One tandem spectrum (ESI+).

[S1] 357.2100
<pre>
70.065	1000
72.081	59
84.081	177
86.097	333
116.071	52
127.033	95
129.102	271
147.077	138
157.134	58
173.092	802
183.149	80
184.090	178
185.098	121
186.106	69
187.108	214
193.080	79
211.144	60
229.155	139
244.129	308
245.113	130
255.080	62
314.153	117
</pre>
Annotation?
Tentative composition C16H29N4O5+. tR 30 s.
Fragment ions: 70.065 = C4H8N+; 72.081 = C4H10N+; 84.081 = C5H10N+; 86.097 = C5H12N+; 116.071 = C5H10NO2+; 129.102 = C6H13N2O+; 147.077 = C5H11N2O3+; 157.134 = C8H17N2O+; 173.092 = C7H13N2O3+; 183.149 = C10H19N2O+; 187.108 = C8H15N2O3+; 211.144 = C11H19N2O2+; 229.155 = C11H21N2O3+; 244.129 = C10H18N3O4+; 245.113 = C10H17N2O5+

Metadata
Source given for the study: environmental samples
MS platform: Q Exactive
Preparation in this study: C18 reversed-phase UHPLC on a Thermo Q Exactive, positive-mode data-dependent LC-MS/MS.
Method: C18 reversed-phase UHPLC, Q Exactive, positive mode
Project: EMP 500 Metabolomics
